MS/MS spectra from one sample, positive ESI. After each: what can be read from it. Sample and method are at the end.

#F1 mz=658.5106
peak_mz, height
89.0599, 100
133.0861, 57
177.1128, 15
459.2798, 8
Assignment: C33H72NO11+; most likely C33H68O11 as [M+NH4]+. No structure assigned. Estimated probability 0.78. RT = 426 s.
Possible structures for C33H68O11 [M+NH4]+ (probability): C13-Alcohol-10-ethoxylate, CCCCCCCCCCCCCOCCOCCOCCOCCOCCOCCOCCOCCOCCOCCO 23% | CCCCCCCCCCCC(C)OCCOCCOCCOCCOCCOCCOCCOCCOCCOCCO 20% | CC(C)CCCCCCCCCCOCCOCCOCCOCCOCCOCCOCCOCCOCCOCCO 5% | something else 52%

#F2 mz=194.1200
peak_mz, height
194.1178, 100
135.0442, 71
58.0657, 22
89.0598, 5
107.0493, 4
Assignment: C11H16NO2+; most likely C11H15NO2 as [M+H]+. No structure assigned. Estimated probability 0.84. RT = 436 s.
Possible structures for C11H15NO2 [M+H]+ (probability): Butyl 4-aminobenzoate, CCCCOC(=O)c1ccc(N)cc1 20% | pentyl pyridine-4-carboxylate, CCCCCOC(=O)c1ccncc1 4% | something else 76%

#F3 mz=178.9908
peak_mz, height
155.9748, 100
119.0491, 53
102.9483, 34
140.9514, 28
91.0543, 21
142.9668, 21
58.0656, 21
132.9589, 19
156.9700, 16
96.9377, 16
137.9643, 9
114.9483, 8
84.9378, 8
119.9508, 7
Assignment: Likely inorganic or metal-containing ion. Estimated probability 0.80. RT = 418 s

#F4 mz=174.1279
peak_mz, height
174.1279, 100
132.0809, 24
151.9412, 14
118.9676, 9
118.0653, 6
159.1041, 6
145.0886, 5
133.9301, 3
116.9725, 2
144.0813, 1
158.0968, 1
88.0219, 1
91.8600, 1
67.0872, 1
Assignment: Main product ions: 158.0968 C11H12N+, 144.0813 C10H10N+, 132.0809 C9H10N+, 118.0653 C8H8N+. [M+H]+ of C12H15N; best candidate, uncertain: 2,2,4-Trimethyl-1,2-dihydroquinoline, CC1=CC(C)(C)Nc2ccccc21. Estimated probability 0.64. RT = 431 s.
Possible structures for C12H15N [M+H]+ (probability): 2,2,4-Trimethyl-1,2-dihydroquinoline, CC1=CC(C)(C)Nc2ccccc21 64% | something else 36%

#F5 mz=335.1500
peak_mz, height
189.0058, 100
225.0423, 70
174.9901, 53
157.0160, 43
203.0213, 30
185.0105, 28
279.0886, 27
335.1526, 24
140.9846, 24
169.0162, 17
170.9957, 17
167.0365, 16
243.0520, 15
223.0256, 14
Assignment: Probably not a sample metabolite as such: nickel adduct ion, NiC16H27N3O+. Estimated probability 0.84. RT = 438 s

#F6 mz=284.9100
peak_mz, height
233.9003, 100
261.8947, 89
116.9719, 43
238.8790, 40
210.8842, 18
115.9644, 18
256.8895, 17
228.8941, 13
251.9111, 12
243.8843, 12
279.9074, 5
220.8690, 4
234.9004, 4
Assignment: Likely inorganic or metal-containing ion. Estimated probability 0.80. RT = 442 s

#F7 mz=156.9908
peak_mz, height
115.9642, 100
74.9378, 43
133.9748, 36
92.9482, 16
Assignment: Likely inorganic or metal-containing ion. Estimated probability 0.80. RT = 416 s

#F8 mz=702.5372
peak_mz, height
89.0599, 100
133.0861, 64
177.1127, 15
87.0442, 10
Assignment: Main product ions: 177.1127 C8H17O4+, 133.0861 C6H13O3+, 89.0599 C4H9O2+. Best ion formula, uncertain: C35H76NO12+. Estimated probability 0.58. RT = 425 s.
Possible structures for C35H72O12 [M+NH4]+ (probability): CCCCCCCCCCCCCOCCOCCOCCOCCOCCOCCOCCOCCOCCOCCOCCO 41% | something else 59%

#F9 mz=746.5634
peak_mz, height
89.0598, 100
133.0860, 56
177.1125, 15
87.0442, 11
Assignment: Peaks explained: 177.1125 C8H17O4+, 133.0860 C6H13O3+, 89.0598 C4H9O2+. C37H80NO13+; most likely C37H76O13 as [M+NH4]+. No structure assigned. Estimated probability 0.89. RT = 425 s.
Possible structures for C37H76O13 [M+NH4]+ (probability): CCCCCCCCCCCCCOCCOCCOCCOCCOCCOCCOCCOCCOCCOCCOCCOCCO 46% | CC(C)CCCCCCCCCCOCCOCCOCCOCCOCCOCCOCCOCCOCCOCCOCCOCCO 4% | something else 50%

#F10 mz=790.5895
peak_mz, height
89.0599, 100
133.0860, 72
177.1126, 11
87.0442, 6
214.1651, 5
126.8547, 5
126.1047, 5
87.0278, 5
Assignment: Fragments: 177.1126 C8H17O4+, 133.0860 C6H13O3+, 89.0599 C4H9O2+, 87.0442 C4H7O2+. Best ion formula, uncertain: C39H84NO14+. Estimated probability 0.58. RT = 424 s.
Possible structures for C39H80O14 [M+NH4]+ (probability): CCCCCCCCCCCCCOCCOCCOCCOCCOCCOCCOCCOCCOCCOCCOCCOCCOCCO 47% | something else 53%

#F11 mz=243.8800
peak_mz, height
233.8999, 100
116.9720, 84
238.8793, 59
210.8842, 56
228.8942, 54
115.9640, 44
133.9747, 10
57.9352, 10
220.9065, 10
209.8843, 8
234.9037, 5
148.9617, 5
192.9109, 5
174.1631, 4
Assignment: Likely inorganic or metal-containing ion. Estimated probability 0.80. RT = 408 s

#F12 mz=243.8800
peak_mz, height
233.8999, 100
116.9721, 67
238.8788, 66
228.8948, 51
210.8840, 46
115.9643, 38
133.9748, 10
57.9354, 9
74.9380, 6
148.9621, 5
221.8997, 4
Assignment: Likely inorganic or metal-containing ion. Estimated probability 0.80. RT = 438 s

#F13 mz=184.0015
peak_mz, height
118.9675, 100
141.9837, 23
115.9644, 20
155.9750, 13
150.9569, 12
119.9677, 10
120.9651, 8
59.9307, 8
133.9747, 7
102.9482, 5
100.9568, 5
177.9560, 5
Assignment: Likely inorganic or metal-containing ion. Estimated probability 0.80. RT = 429 s

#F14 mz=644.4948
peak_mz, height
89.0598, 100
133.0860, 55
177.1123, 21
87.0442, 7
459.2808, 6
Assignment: C32H70NO11+; most likely C32H66O11 as [M+NH4]+. No structure assigned. Estimated probability 0.89. RT = 407 s.
Possible structures for C32H66O11 [M+NH4]+ (probability): CCCCCCCCCCCCOCCOCCOCCOCCOCCOCCOCCOCCOCCOCCO 37% | CC(C)CC(C)CC(CC(C)C)OCCOCCOCCOCCOCCOCCOCCOCCOCCOCCO 6% | CCCCCCCCCCC(C)OCCOCCOCCOCCOCCOCCOCCOCCOCCOCCO (in silico) 4% | something else 53%

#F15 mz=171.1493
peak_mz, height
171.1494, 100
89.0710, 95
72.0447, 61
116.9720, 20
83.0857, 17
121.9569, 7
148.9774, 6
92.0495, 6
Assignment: Fragments: 92.0495 C6H6N+, 89.0710 C3H9N2O+, 83.0857 C6H11+, 72.0447 C3H6NO+. [M+H]+ of C9H18N2O; best candidate, uncertain: 3-Cyclohexyl-1,1-dimethylurea, CN(C)C(=O)NC1CCCCC1. Estimated probability 0.58. RT = 428 s.
Possible structures for C9H18N2O [M+H]+ (probability): 3-Cyclohexyl-1,1-dimethylurea, CN(C)C(=O)NC1CCCCC1 58% | something else 42%

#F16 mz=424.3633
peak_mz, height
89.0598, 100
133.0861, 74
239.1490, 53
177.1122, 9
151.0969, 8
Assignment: [M+NH4]+ of C22H46O6; probably Laureth-5, CCCCCCCCCCCCOCCOCCOCCOCCOCCO or a near isomer. Estimated probability 0.78. RT = 410 s.
Possible structures for C22H46O6 [M+NH4]+ (probability): Laureth-5, CCCCCCCCCCCCOCCOCCOCCOCCOCCO 49% | CCCCCCCCCCC(C)OCCOCCOCCOCCOCCO 17% | CCCCCCCCCC(CC)OCCOCCOCCOCCOCCO 9% | CCCCCCCC(CCCC)OCCOCCOCCOCCOCCO 4% | something else 21%

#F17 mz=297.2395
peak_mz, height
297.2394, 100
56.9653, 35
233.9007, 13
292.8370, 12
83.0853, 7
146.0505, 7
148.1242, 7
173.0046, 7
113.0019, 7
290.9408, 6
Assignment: Likely inorganic or metal-containing ion. This scan alone may not settle the call. Estimated probability 0.78. RT = 412 s

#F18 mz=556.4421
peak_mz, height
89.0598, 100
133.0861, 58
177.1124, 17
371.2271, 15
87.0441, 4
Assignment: Peaks explained: 371.2271 C16H35O9+, 177.1124 C8H17O4+, 133.0861 C6H13O3+, 89.0598 C4H9O2+, 87.0441 C4H7O2+. [M+NH4]+ of C28H58O9; probably Octaethylene glycol monododecyl ether, CCCCCCCCCCCCOCCOCCOCCOCCOCCOCCOCCOCCO or a near isomer. Likely class: Organooxygen compounds. Estimated probability 0.74. RT = 408 s.
Possible structures for C28H58O9 [M+NH4]+ (probability): Octaethylene glycol monododecyl ether, CCCCCCCCCCCCOCCOCCOCCOCCOCCOCCOCCOCCO 74% | something else 26%

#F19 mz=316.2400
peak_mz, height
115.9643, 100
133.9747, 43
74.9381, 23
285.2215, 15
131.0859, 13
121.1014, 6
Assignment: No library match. Formula: undetermined. Small ions: 131.0859 C10H11+, 121.1014 C9H13+. RT = 437 s

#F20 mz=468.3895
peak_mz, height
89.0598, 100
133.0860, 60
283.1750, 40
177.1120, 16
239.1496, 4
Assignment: Assigned ions: 283.1750 C12H27O7+, 239.1496 C10H23O6+. C24H54NO7+; most likely C24H50O7 as [M+NH4]+. No structure assigned. Estimated probability 0.84. RT = 410 s.
Possible structures for C24H50O7 [M+NH4]+ (probability): Hexaethylene glycol monododecyl ether, CCCCCCCCCCCCOCCOCCOCCOCCOCCOCCO 38% | CCCCCCCCCCC(C)OCCOCCOCCOCCOCCOCCO (in silico) 5% | something else 57%

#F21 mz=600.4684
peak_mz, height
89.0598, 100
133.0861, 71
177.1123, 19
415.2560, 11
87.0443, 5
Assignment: Fragments: 133.0861 C6H13O3+, 89.0598 C4H9O2+. [M+NH4]+ of C30H62O10; probably Polidocanol, CCCCCCCCCCCCOCCOCCOCCOCCOCCOCCOCCOCCOCCO or a near isomer. Likely class: Organooxygen compounds. Estimated probability 0.86. RT = 407 s.
Possible structures for C30H62O10 [M+NH4]+ (probability): Polidocanol, CCCCCCCCCCCCOCCOCCOCCOCCOCCOCCOCCOCCOCCO 86% | something else 14%

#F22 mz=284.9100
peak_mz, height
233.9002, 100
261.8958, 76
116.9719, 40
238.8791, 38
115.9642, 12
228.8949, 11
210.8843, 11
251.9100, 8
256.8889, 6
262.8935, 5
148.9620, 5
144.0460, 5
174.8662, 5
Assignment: Likely inorganic or metal-containing ion. Estimated probability 0.80. RT = 412 s

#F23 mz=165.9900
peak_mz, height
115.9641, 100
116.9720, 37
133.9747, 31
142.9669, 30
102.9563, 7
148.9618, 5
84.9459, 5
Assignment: Likely inorganic or metal-containing ion. Estimated probability 0.80. RT = 440 s

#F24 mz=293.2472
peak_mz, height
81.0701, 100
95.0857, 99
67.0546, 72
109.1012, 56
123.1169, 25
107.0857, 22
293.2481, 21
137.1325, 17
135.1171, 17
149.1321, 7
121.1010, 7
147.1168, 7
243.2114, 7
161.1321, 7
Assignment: A weak lead: FA 18:3 methyl ester, C19H32O2, [M+H]+. Estimated probability 0.54. RT = 425 s

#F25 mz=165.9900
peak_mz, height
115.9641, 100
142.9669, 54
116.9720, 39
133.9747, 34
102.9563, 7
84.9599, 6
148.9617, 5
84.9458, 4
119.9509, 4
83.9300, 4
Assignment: Likely inorganic or metal-containing ion. Estimated probability 0.80. RT = 409 s

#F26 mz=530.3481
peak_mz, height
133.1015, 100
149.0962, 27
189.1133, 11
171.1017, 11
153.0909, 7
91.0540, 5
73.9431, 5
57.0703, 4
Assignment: C31H48NO6+; most likely C31H44O6 as [M+NH4]+. No structure assigned. Likely class: Benzene and substituted derivatives. Estimated probability 0.87. RT = 435 s

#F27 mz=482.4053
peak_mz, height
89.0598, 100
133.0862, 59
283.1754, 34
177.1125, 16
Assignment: C25H56NO7+; most likely C25H52O7 as [M+NH4]+. No structure assigned. Estimated probability 0.89. RT = 430 s.
Possible structures for C25H52O7 [M+NH4]+ (probability): CCCCCCCCCCCCCOCCOCCOCCOCCOCCOCCO 27% | CCCCCCCCCCCC(C)OCCOCCOCCOCCOCCOCCO (in silico) 8% | something else 65%

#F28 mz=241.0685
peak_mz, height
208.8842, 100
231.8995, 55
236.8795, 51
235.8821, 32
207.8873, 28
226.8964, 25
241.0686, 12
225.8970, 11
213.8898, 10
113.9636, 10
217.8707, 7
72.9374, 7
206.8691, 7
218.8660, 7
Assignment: Likely inorganic or metal-containing ion. Estimated probability 0.80. RT = 437 s

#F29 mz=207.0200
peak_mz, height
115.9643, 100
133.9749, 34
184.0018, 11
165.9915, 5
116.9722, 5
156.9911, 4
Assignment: Likely inorganic or metal-containing ion. This scan alone may not settle the call. Estimated probability 0.78. RT = 436 s

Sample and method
Organism: Mus musculus
Instrument: Q Exactive
Extract: methanol-water (1:1)
Material: liver
Method: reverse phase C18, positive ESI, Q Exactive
Project: ABX 3D Mouse Plates 1-16
Tags: 3DMouse
